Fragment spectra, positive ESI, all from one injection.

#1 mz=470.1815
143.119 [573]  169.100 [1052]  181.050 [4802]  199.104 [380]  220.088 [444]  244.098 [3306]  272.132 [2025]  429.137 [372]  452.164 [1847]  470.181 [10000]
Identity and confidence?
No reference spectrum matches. Formula: undetermined. Small ions: 143.119 C7H15N2O+. Retention time: 11.8 min.

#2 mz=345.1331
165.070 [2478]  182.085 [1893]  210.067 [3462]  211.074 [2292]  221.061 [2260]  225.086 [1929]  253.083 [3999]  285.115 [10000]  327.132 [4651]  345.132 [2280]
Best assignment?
Tentative composition C19H21O6+. A better scan would help confirm this. Some main peaks are unassigned, so the spectrum may be mixed. Retention time: 11.8 min.

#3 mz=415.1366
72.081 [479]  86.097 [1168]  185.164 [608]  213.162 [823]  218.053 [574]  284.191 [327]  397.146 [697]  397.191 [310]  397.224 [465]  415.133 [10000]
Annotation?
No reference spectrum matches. Formula: undetermined. Small ions: 86.097 C5H12N+, 72.081 C4H10N+. Commonly read as 86.097 (leucine or isoleucine immonium), though other structures fit. Retention time: 11.8 min.

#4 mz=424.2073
69.069 [1412](C5H9+)  98.097 [1575](C6H12N+)  101.062 [992]  120.081 [1021](C8H10N+)  144.101 [10000]  166.082 [1908](C4H12N3O4+)  213.123 [3521](C10H17N2O3+)  231.135 [4167](C10H19N2O4+ (loss of C10H11NO3))  253.116 [3315]  259.135 [1853](C19H17N+•)
What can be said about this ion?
Tentative composition C20H30N3O7+. Another ion of the same compound would help confirm this. Retention time: 11.8 min.

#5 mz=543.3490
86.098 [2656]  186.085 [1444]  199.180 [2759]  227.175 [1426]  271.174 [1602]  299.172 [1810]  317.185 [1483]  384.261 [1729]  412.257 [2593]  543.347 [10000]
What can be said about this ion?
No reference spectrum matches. Formula: undetermined. Small ions: 86.098 C5H12N+. Commonly read as 86.098 (leucine or isoleucine immonium), though other structures fit. Retention time: 11.8 min.

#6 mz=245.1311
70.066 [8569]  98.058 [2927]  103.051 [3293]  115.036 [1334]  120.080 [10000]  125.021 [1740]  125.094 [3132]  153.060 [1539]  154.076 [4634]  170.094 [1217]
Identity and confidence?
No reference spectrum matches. Formula: undetermined. Retention time: 11.8 min.

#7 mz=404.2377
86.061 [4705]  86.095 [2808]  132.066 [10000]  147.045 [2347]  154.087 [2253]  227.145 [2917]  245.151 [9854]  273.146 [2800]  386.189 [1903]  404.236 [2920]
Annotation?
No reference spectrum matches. Formula candidates: C18H34N3O7+ (score 0.13, explains 68%). Small ions: 132.066 C5H10NO3+, 86.095 C5H12N+, 86.061 C4H8NO+. Commonly read as 86.095 (leucine or isoleucine immonium), though other structures fit. Retention time: 11.8 min.

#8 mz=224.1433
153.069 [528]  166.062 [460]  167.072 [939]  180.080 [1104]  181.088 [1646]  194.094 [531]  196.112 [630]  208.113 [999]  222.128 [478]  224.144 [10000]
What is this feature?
Tentative composition C16H18N+. This spectrum alone may not be enough to confirm it. Retention time: 11.8 min.

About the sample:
Source given for the study: vinegar
Instrument: Agilent 5977B,  TripleTOF5600
Material: commercial vinegar
Study: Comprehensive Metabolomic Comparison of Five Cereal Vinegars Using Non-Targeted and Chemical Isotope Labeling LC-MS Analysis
Tags: GC-MS, LC-MS
